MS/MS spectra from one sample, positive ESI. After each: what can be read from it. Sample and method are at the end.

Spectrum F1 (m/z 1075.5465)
134.9989 (3%)
331.1027 (4%) "C14H19O9+"
407.3673 (5%) "C30H47+"
427.1108 (3%)
445.1264 (3%)
489.1207 (3%) "C18H26NaO14+"
507.1339 (38%)
508.1336 (6%) "C25H25NaO10+•"
509.1348 (4%)
525.1447 (5%)
526.1376 (3%)
1075.5454 (100%) "C54H84NaO20+ (precursor)"
Interpretation: Tentative composition C54H84NaO20+. This ion alone may not settle the call. (p = 0.79). Retention time: 376 s.

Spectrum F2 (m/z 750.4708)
93.0694 (5%) "C7H9+"
184.0736 (100%) "C5H15NO4P+"
185.0769 (11%)
216.9397 (4%)
219.1743 (13%) "C15H23O+"
275.2016 (5%) "C18H27O2+"
293.2086 (7%)
304.2641 (10%) "C20H34NO+"
318.2423 (14%) "C20H32NO2+"
335.2573 (6%) "C21H35O3+"
567.4185 (5%)
606.4713 (4%) "C36H64NO6+"
609.4513 (31%) "C39H61O5+"
610.4563 (24%)
Interpretation: Tentative composition C41H69NO9P+. Class: Glycerophospholipids. (p = 0.87). Retention time: 522 s.

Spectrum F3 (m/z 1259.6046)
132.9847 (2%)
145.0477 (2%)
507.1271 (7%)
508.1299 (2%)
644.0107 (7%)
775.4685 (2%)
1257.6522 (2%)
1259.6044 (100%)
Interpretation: Tentative composition C59H96NaO27+. Retention time: 278 s.

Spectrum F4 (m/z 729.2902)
149.0115 (7%)
185.0425 (7%) "C6H10NaO5+"
361.0756 (12%) "C14H17O11+"
377.0130 (4%) "C16H9O11+"
391.2123 (39%) "C22H31O6+"
392.2092 (7%)
553.2610 (100%) "C26H42NaO11+"
554.2627 (27%)
555.2600 (7%)
602.0318 (6%)
622.0320 (14%)
641.0085 (4%)
644.0030 (5%)
729.2922 (57%) "C32H50NaO17+ (precursor)"
Interpretation: Likely formula C32H50O17 ([M+Na]+, ion C32H50NaO17+). (p = 0.70). Retention time: 217 s.

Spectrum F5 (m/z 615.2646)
127.0393 (18%) "C6H7O3+"
137.0959 (83%) "C9H13O+"
165.0910 (29%) "C10H13O2+"
239.1795 (17%) "C18H23+"
257.1885 (39%)
267.1742 (69%) "C19H23O+"
275.2004 (40%) "C18H27O2+"
285.1849 (100%) "C19H25O2+"
303.1956 (44%) "C19H27O3+"
313.1795 (75%) "C20H25O3+"
331.1913 (70%) "C20H27O4+"
349.2011 (77%) "C20H29O5+"
350.2043 (17%)
367.2122 (41%) "C20H31O6+"
Interpretation: Likely formula C29H42O14 ([M+H]+, ion C29H43O14+). (p = 0.79). Retention time: 255 s.

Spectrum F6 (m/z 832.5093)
146.9812 (38%) "C2H5NaO4P+"
184.0736 (100%)
563.3710 (16%)
603.4013 (32%)
631.4307 (17%)
649.4438 (51%)
650.4503 (22%) "C35H66NNaO6P+"
705.4294 (19%) "C43H62O6P+"
727.3932 (26%)
728.3979 (15%)
746.4426 (17%)
773.4341 (15%) "C41H67NaO10P+ loss of C3H9N"
786.4634 (31%)
832.5082 (56%) "C44H76NNaO10P+ (precursor)"
Interpretation: Tentative composition C44H76NNaO10P+. (p = 0.52). Retention time: 520 s.

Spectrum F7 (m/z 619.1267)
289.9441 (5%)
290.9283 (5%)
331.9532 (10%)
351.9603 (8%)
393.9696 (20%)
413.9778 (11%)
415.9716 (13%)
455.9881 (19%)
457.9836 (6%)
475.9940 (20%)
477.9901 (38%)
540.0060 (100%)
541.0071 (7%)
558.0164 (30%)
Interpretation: Likely inorganic or metal-containing ion. (p = 0.80). Retention time: 227 s.

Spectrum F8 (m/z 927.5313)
85.0281 (12%) "C4H5O2+"
129.0550 (23%) "C6H9O3+"
145.0489 (12%) "C6H9O4+"
147.0644 (62%) "C6H11O4+"
159.0266 (21%)
163.0600 (35%) "C6H11O5+"
177.1626 (14%)
191.1791 (16%) "C14H23+"
203.1772 (16%)
205.1948 (15%) "C15H25+"
305.0849 (20%)
407.3690 (29%)
425.3773 (100%) "C30H49O+"
426.3816 (24%)
Interpretation: Likely formula C48H78O17 ([M+H]+, ion C48H79O17+). Class: Organooxygen compounds. (p = 0.97). Retention time: 361 s.
Ranked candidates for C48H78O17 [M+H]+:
  CC1OC(OC2C(OC3C(OC4CCC5(C)C(CCC6(C)C5CC=C5C7CC(C)(C)CC(O)C7(C)CCC56C)C4(C)C)OC(C(=O)O)C(O)C3O)OC(CO)C(O)C2O)C(O)C(O)C1O 0.30
  not listed 0.70

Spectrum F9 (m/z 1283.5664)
127.0380 (8%) "C6H7O3+"
311.0779 (3%)
507.1286 (2%) "C27H23O10+"
799.4232 (3%)
861.4278 (2%)
1283.5651 (100%) "C60H92NaO28+ (precursor)"
Interpretation: Tentative composition C60H92NaO28+. This ion alone may not settle the call. (p = 0.87). Retention time: 290 s.

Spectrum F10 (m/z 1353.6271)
105.0184 (24%) "C3H5O4+"
127.0391 (18%) "C6H7O3+"
145.0499 (23%) "C6H9O4+"
203.1798 (14%) "C15H23+"
231.0493 (38%) "C9H11O7+"
249.0608 (48%) "C9H13O8+"
393.1031 (20%) "C15H21O12+"
405.3521 (30%) "C30H45+"
411.1133 (23%) "C15H23O13+"
423.3623 (100%) "C30H47O+"
424.3663 (26%)
441.3725 (78%) "C30H49O2+"
442.3764 (20%)
599.3935 (24%)
Interpretation: Tentative composition C63H101O31+. Class: Prenol lipids. (p = 0.83). Retention time: 273 s.

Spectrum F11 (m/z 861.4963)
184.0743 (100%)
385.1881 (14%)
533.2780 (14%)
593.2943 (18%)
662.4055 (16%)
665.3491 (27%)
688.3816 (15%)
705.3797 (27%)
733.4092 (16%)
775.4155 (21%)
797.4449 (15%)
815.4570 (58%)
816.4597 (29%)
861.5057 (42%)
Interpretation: Not annotated. Retention time: 487 s.

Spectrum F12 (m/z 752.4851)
121.1009 (7%) "C9H13+"
133.1026 (5%)
145.1029 (5%)
159.1181 (5%)
184.0735 (22%) "C5H15NO4P+"
259.2083 (9%)
304.2692 (6%)
315.2332 (8%)
333.2396 (5%)
335.2582 (8%) "C21H35O3+"
593.4570 (100%) "C39H61O4+"
594.4639 (33%) "C35H65NO4P+"
595.4645 (7%)
609.4415 (4%) "C39H62O3P+"
Interpretation: Tentative composition C41H71NO9P+. (p = 0.74). Retention time: 515 s.

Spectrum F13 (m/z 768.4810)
131.0853 (8%) "C10H11+"
184.0730 (16%) "C5H15NO4P+"
259.2079 (9%)
335.2608 (19%) "C24H33N+•"
336.2614 (9%)
489.3547 (9%)
569.4217 (9%) "C36H57O5+"
593.4556 (100%)
594.4600 (60%)
595.4619 (13%)
609.4500 (14%)
610.4540 (13%)
627.4598 (14%)
628.4640 (9%)
Interpretation: Tentative composition C41H71NO10P+. (p = 0.65). Retention time: 517 s.

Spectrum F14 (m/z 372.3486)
276.4803 (6%)
283.2634 (100%) "C18H35O2+ loss of C4H11NO"
284.2652 (24%)
289.4815 (6%)
297.4951 (6%)
317.4933 (5%)
372.3485 (10%) "C22H46NO3+ (precursor)"
Interpretation: [M]+ of C22H46NO3; probably 2-hexadecanoyloxyethyl-(2-hydroxyethyl)-dimethylazanium, CCCCCCCCCCCCCCCC(=O)OCC[N+](C)(C)CCO or a near isomer. (p = 0.82). Retention time: 462 s.
Ranked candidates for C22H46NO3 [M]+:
  2-hexadecanoyloxyethyl-(2-hydroxyethyl)-dimethylazanium, CCCCCCCCCCCCCCCC(=O)OCC[N+](C)(C)CCO 0.82
  not listed 0.18

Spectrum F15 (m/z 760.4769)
184.0723 (100%) "C5H15NO4P+"
185.0762 (14%)
233.1534 (8%) "C15H21O2+"
282.2848 (4%)
289.1803 (10%) "C18H25O3+"
307.1881 (6%)
313.2751 (8%)
363.2201 (5%)
601.4510 (11%)
602.4474 (5%)
619.3931 (4%)
619.4574 (25%) "C37H63O7+"
620.4629 (13%) "C33H67NO7P+"
758.4975 (4%)
Interpretation: Tentative composition C39H71NO11P+. (p = 0.55). Retention time: 504 s.

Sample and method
Source given for the study: food metagenome
MS platform: maXis
Study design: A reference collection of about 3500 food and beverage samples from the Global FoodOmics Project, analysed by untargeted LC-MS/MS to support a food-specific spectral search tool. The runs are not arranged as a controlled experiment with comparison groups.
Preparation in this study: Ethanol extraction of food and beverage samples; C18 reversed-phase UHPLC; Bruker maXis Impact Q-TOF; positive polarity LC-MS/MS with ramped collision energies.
Material: food and beverage
Method: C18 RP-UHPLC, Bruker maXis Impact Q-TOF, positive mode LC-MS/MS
Extract: ethanol
Study: Global Foodomics dataset 3500
Keywords: food
Accession: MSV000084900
